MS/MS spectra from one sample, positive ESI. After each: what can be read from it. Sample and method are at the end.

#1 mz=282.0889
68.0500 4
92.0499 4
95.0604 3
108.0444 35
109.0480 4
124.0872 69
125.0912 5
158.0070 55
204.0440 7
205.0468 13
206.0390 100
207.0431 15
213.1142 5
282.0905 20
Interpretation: By mass alone: 124.0872 C6H10N3+, 108.0444 C6H6NO+. RT 143 s.

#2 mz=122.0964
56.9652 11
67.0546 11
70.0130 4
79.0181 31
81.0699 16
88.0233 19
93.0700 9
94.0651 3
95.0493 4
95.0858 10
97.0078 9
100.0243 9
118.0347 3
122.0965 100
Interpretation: Ion formula C8H12N+; adduct and structure open. RT 147 s.

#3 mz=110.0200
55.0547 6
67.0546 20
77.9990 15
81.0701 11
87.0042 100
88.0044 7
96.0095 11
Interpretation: Reads as magnesium adduct ion (MgC2H4N3O+). A better scan would help confirm this. RT 140 s.

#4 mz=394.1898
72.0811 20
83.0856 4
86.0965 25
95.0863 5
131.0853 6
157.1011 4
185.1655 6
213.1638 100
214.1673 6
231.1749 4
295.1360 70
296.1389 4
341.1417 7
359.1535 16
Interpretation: Mass differences fit H2O + NH3 to 359.1535. By mass alone: 131.0853 C10H11+, 95.0863 C7H11+, 86.0965 C5H12N+, 72.0811 C4H10N+. Possible markers: 86.0965 (leucine or isoleucine immonium). RT 150 s.

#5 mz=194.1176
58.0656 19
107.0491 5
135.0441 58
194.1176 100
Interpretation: [M]+ of C11H16NO2; a weak lead is (4-carboxyphenyl)methyl-trimethylazanium, C[N+](C)(C)Cc1ccc(C(=O)O)cc1 or something close to it. RT 130 s.
Possible structures for C11H16NO2 [M]+ (probability): (4-carboxyphenyl)methyl-trimethylazanium, C[N+](C)(C)Cc1ccc(C(=O)O)cc1 (0.48); (3-carboxyphenyl)methyl-trimethylazanium, C[N+](C)(C)Cc1cccc(C(=O)O)c1 (0.06); none of these (0.46)
Peak formulas, by exact mass: 58.0656: C3H8N+; 107.0491: C7H7O+ loss of C4H9NO; 135.0441: C8H7O2+ loss of C3H9N; 194.1176: precursor

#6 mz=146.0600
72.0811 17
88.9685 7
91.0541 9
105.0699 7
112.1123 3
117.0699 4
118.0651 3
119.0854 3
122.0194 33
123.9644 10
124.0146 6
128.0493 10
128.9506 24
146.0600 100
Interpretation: Tentative composition C9H8NO+. RT 138 s.

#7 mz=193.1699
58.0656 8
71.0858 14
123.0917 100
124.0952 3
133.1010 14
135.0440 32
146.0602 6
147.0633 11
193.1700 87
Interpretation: Tentative composition C12H21N2+. RT 139 s.
Peak formulas, by exact mass: 58.0656: C3H8N+; 71.0858: C5H11+; 123.0917: C7H11N2+ loss of C5H10; 133.1010: C10H13+ loss of C2H8N2; 193.1700: precursor

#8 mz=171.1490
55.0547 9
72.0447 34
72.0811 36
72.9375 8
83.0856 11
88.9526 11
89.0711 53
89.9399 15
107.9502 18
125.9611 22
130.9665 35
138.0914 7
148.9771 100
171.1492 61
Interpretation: Tentative composition C9H19N2O+. RT 152 s.

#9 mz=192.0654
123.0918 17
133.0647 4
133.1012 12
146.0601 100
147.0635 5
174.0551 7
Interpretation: Tentatively 5-hydroxyindole-3-acetic acid, O=C(O)Cc1c[nH]c2ccc(O)cc12 (C10H9NO3, [M+H]+). Likely class: Indoles and derivatives. RT 143 s.
Possible structures for C10H9NO3 [M+H]+ (probability): 5-hydroxyindole-3-acetic acid, O=C(O)Cc1c[nH]c2ccc(O)cc12 (0.55); (2-oxo-2,3-dihydro-1H-indol-3-yl)acetic acid, O=C(O)CC1C(O)=Nc2ccccc21 (0.07); none of these (0.38)
Peak formulas, by exact mass: 146.0601: C9H8NO+ loss of CH2O2; 174.0551: C10H8NO2+ loss of H2O

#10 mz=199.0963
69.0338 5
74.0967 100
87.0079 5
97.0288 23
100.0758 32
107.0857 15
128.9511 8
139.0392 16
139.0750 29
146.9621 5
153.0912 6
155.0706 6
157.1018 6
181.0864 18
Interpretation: Likely formula C10H14O4 ([M+H]+, ion C10H15O4+). Much of the strong signal is not assigned to this ion. RT 147 s.

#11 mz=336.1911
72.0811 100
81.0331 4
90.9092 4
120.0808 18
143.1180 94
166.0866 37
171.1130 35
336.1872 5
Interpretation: [M+H]+ of C17H25N3O4; a weak lead is Ala-Val-Phe, CC(N)C(=O)NC(C(=O)NC(Cc1ccccc1)C(=O)O)C(C)C or something close to it. Likely class: Polypeptides. RT 151 s.
Possible structures for C17H25N3O4 [M+H]+ (probability): Ala-Val-Phe, CC(N)C(=O)NC(C(=O)NC(Cc1ccccc1)C(=O)O)C(C)C (0.25); Val-Ala-Phe, CC(NC(=O)C(N)C(C)C)C(=O)NC(Cc1ccccc1)C(=O)O (0.07); none of these (0.68)
Peak formulas, by exact mass: 72.0811: C4H10N+; 120.0808: C8H10N+; 143.1180: C7H15N2O+; 166.0866: C9H12NO2+; 171.1130: C8H15N2O2+

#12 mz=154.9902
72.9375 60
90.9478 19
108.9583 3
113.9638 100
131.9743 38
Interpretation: Likely inorganic or metal-containing ion. RT 134 s.

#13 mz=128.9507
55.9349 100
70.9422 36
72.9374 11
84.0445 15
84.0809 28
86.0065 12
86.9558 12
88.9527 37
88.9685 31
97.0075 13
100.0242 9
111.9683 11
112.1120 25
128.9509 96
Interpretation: Likely inorganic or metal-containing ion. RT 144 s.

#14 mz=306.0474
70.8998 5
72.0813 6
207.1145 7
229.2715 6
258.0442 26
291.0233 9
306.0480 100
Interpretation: Mass differences fit CH4S to 258.0442. By mass alone: 72.0813 C4H10N+. RT 138 s.

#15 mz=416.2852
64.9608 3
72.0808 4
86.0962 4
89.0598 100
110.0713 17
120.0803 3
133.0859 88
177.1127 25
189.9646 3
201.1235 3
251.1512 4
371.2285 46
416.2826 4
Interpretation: Likely formula C18H38O9 ([M+NH4]+, ion C18H42NO9+). Likely class: Organooxygen compounds. RT 148 s.
Possible structures for C18H38O9 [M+NH4]+ (probability): 3,6,9,12,15,18,21,24-octaoxahexacosan-1-ol, CCOCCOCCOCCOCCOCCOCCOCCOCCO (0.41); none of these (0.59)
Peak formulas, by exact mass: 89.0598: C4H9O2+; 133.0859: C6H13O3+; 177.1127: C8H17O4+; 371.2285: C16H35O9+ loss of C2H7N; 416.2826: precursor

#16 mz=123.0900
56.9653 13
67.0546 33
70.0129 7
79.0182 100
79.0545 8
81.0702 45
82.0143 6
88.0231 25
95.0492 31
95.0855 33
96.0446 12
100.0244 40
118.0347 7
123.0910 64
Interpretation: By mass alone: 95.0855 C7H11+, 81.0702 C6H9+, 79.0545 C6H7+. RT 141 s.

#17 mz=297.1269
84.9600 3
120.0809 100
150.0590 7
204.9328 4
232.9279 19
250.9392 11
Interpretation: Likely H-Phe-Met-OH, CSCCC(NC(=O)C(N)Cc1ccccc1)C(=O)O or a close isomer (C14H20N2O3S, [M+H]+). Likely class: Carboxylic acids and derivatives. RT 130 s.
Possible structures for C14H20N2O3S [M+H]+ (probability): H-Phe-Met-OH, CSCCC(NC(=O)C(N)Cc1ccccc1)C(=O)O (0.74); none of these (0.26)
Peak formulas, by exact mass: 120.0809: C8H10N+; 150.0590: C5H12NO2S+

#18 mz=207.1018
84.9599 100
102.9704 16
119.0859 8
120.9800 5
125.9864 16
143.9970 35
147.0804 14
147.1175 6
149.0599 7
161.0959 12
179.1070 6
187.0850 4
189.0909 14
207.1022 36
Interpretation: Reads as calcium adduct ion (CaC6H19N2O3+). RT 146 s.

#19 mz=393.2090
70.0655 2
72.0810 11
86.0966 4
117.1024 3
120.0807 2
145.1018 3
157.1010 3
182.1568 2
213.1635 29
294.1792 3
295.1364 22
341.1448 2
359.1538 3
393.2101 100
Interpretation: By mass alone: 157.1010 C12H13+, 145.1018 C11H13+, 120.0807 C8H10N+, 117.1024 C5H13N2O+, 86.0966 C5H12N+, 72.0810 C4H10N+, 70.0655 C4H8N+. RT 149 s.

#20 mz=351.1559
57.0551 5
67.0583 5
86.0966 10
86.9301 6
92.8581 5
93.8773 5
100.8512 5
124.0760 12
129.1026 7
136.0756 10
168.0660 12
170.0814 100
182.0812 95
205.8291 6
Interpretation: By mass alone: 170.0814 C8H12NO3+, 168.0660 C8H10NO3+, 136.0756 C8H10NO+, 129.1026 C6H13N2O+, 124.0760 C7H10NO+, 86.0966 C5H12N+. Candidate ion formulas, none certain: C17H23N2O6+ 0.16. RT 145 s.

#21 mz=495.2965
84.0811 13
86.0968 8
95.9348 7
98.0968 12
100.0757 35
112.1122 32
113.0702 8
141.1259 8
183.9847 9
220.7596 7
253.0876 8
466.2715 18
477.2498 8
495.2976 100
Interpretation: Likely formula C28H38N4O4 ([M+H]+, ion C28H39N4O4+). RT 147 s.
Possible structures for C28H38N4O4 [M+H]+ (probability): COc1cc2c(NC3CCN(C)CC3)cc(-c3ccc(CO)o3)nc2cc1OCCCN1CCCC1 (0.18); COc1c(OCCCN2CCCC2)cc2nc(-c3ccc(C)o3)cc(NC3CCN(C)CC3)c2c1O (in silico) (0.08); COc1cc2c(NC3CC[N+](C)([O-])CC3)cc(-c3ccc(C)o3)nc2cc1OCCCN1CCCC1 (in silico) (0.05); none of these (0.69)
Peak formulas, by exact mass: 84.0811: C5H10N+; 86.0968: C5H12N+; 98.0968: C6H12N+; 100.0757: C5H10NO+; 112.1122: C7H14N+; 113.0702: C5H9N2O+; 466.2715: C27H36N3O4+ loss of CH3N; 495.2976: precursor

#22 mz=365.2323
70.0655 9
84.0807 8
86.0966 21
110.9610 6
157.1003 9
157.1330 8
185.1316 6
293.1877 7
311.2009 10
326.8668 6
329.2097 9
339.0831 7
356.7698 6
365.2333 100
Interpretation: Mass differences fit 3 H2O to 311.2009. By mass alone: 86.0966 C5H12N+, 84.0807 C5H10N+, 70.0655 C4H8N+. Possible markers: 86.0966 (leucine or isoleucine immonium), 84.0807 (lysine or pipecolate immonium), 70.0655 (proline immonium). RT 141 s.

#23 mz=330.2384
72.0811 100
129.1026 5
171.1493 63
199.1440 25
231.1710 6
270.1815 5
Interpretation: Likely formula C16H31N3O4 ([M+H]+, ion C16H32N3O4+). RT 152 s.
Possible structures for C16H31N3O4 [M+H]+ (probability): Val-Val-Leu, CC(C)CC(NC(=O)C(NC(=O)C(N)C(C)C)C(C)C)C(=O)O (0.29); Val-Val-Ile, CCC(C)C(NC(=O)C(NC(=O)C(N)C(C)C)C(C)C)C(=O)O (0.18); none of these (0.53)
Peak formulas, by exact mass: 72.0811: C4H10N+; 129.1026: C6H13N2O+; 171.1493: C9H19N2O+; 199.1440: C10H19N2O2+; 231.1710: C11H23N2O3+ loss of C5H9NO; 270.1815: C13H24N3O3+ loss of C3H8O

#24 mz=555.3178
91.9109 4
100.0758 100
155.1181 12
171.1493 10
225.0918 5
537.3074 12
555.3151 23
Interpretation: Tentative composition C30H43N4O6+. A better scan would help confirm this. RT 147 s.
Peak formulas, by exact mass: 100.0758: C5H10NO+; 155.1181: C8H15N2O+; 171.1493: C9H19N2O+; 225.0918: C15H13O2+; 537.3074: C30H41N4O5+ loss of H2O; 555.3151: precursor

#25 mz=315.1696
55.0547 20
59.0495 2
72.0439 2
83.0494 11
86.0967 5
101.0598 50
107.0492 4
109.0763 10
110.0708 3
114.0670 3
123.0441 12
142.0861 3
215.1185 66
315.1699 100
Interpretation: Tentative composition C18H23N2O3+. RT 145 s.
Peak formulas, by exact mass: 55.0547: C4H7+; 83.0494: C5H7O+; 86.0967: C5H12N+; 101.0598: C5H9O2+; 107.0492: C7H7O+; 109.0763: C6H9N2+; 123.0441: C7H7O2+; 215.1185: C13H15N2O+; 315.1699: precursor

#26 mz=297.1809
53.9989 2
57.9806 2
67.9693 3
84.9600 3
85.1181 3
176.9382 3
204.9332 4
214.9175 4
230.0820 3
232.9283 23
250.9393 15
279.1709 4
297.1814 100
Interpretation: Likely inorganic or metal-containing ion. RT 140 s.

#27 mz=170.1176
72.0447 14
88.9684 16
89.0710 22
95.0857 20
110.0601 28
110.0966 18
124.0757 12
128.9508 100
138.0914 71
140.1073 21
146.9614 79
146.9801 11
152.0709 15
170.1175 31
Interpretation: Likely formula C9H15NO2 ([M+H]+, ion C9H16NO2+). RT 134 s.

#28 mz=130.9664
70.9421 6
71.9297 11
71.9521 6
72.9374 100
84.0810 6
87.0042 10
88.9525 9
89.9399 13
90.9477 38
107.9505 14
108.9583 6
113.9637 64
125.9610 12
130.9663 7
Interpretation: Likely inorganic or metal-containing ion. RT 139 s.

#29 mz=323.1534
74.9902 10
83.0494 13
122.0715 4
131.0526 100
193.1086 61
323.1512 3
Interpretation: Candidate ion formulas, none certain: C15H23N4O2S+ 0.79. If right, neutral C15H22N4O2S, [M+H]+. Under C15H23N4O2S+: peaks explained: 193.1086 C9H13N4O+, 131.0526 C6H11OS+, 83.0494 C5H7O+, 74.9902 C2H3OS+. RT 141 s.

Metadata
Species: Rattus norvegicus
Instrument: Q Exactive
Preparation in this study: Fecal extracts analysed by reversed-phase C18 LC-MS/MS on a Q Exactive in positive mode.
Material: feces
Treatment: prebiotic diet
Setting: chronic disruption of rhythms
Project: ONR Primary - Rat - fecal
Keywords: ONR, Stool, metabolomics, sleep, GNPS
Repository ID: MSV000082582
